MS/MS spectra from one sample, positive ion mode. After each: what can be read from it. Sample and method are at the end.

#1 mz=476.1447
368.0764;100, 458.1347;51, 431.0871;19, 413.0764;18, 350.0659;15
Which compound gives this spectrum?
Unknown. Retention time: 38.5 min.

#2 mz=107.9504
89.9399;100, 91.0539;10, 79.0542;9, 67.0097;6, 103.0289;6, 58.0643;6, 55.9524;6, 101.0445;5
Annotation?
Unassigned. Retention time: 38.6 min.

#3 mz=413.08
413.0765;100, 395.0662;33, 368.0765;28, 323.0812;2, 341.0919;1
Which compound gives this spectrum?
Not annotated. Retention time: 38.7 min.

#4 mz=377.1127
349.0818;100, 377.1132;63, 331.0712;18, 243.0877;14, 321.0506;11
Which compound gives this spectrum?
Unassigned. Retention time: 38.7 min.

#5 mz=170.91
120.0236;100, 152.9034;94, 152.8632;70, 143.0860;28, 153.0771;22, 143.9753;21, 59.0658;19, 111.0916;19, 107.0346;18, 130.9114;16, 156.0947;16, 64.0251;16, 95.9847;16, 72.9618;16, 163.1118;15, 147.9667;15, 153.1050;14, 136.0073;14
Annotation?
Unassigned. Retention time: 38.8 min.

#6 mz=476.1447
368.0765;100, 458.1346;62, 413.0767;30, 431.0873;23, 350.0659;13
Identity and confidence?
Unassigned. Retention time: 39.0 min.

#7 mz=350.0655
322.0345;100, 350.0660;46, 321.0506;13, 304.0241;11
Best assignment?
Not annotated. Retention time: 39.1 min.

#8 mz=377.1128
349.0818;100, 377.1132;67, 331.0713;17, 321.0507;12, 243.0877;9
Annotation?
Unknown. Retention time: 39.3 min.

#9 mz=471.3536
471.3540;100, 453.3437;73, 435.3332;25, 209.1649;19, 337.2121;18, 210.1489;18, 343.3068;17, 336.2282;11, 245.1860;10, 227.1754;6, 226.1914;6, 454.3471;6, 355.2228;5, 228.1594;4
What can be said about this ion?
No annotation. Retention time: 39.7 min.

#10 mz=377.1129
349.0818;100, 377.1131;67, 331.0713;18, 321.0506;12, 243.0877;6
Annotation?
Unknown. Retention time: 39.9 min.

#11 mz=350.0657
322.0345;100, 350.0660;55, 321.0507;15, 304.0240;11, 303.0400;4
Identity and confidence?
No confident match or formula. Retention time: 39.9 min.

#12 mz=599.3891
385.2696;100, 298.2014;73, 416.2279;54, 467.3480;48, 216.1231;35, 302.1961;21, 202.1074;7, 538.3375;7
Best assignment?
Unassigned. Retention time: 40.0 min.

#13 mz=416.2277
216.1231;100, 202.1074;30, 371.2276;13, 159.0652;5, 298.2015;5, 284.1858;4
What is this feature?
No annotation. Retention time: 40.0 min.

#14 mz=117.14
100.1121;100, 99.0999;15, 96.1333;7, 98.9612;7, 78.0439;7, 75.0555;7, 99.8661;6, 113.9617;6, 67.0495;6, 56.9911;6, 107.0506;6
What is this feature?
By mass alone: 100.1121 C6H14N+. Retention time: 40.1 min.

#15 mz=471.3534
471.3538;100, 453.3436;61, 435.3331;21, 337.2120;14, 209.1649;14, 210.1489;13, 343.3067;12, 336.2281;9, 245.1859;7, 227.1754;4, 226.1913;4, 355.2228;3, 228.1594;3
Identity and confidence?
Unassigned. Retention time: 40.2 min.

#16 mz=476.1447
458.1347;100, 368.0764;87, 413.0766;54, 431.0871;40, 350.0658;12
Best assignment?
Not annotated. Retention time: 40.2 min.

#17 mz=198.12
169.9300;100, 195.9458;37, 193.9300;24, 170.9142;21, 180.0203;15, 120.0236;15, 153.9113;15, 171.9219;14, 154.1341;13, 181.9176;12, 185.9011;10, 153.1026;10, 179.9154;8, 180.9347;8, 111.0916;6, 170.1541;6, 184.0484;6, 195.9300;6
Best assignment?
Unknown. Retention time: 40.3 min.

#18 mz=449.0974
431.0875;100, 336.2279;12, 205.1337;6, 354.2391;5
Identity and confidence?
Not annotated. Retention time: 40.3 min.

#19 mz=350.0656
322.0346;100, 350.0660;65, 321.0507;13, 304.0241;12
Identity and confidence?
No annotation. Retention time: 40.5 min.

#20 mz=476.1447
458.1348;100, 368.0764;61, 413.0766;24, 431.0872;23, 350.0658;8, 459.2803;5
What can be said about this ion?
Unassigned. Retention time: 40.8 min.

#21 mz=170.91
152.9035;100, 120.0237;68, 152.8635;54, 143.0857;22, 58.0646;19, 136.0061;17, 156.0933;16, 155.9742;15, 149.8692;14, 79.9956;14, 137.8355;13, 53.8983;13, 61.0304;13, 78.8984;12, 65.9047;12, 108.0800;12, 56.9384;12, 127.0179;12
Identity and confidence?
Unassigned. Retention time: 40.9 min.

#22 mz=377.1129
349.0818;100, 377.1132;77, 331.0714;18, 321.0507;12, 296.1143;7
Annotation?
Unknown. Retention time: 41.1 min.

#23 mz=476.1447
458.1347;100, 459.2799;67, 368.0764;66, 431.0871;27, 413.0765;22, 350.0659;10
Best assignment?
Not annotated. Retention time: 41.4 min.

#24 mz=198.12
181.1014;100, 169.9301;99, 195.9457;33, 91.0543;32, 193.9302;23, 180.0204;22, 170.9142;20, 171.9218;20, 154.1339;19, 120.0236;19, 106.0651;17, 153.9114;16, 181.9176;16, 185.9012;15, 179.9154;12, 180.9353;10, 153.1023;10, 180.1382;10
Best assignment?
Unknown. Retention time: 41.4 min.

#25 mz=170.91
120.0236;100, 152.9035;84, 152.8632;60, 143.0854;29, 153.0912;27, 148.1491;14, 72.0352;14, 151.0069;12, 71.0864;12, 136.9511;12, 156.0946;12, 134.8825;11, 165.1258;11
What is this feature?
Not annotated. Retention time: 41.5 min.

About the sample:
Source given for the study: environmental samples
Acquired on: LTQ Orbitrap Velos Pro
Study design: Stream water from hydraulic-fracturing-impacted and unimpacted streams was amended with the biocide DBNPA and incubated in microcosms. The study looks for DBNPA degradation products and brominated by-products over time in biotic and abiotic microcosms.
Treatment: DBNPA biocide
Health: hydraulic fracturing impacted
Time: day 14
Material: stream water
Setting: Alex Branch stream
Microcosm type: abiotic
Project: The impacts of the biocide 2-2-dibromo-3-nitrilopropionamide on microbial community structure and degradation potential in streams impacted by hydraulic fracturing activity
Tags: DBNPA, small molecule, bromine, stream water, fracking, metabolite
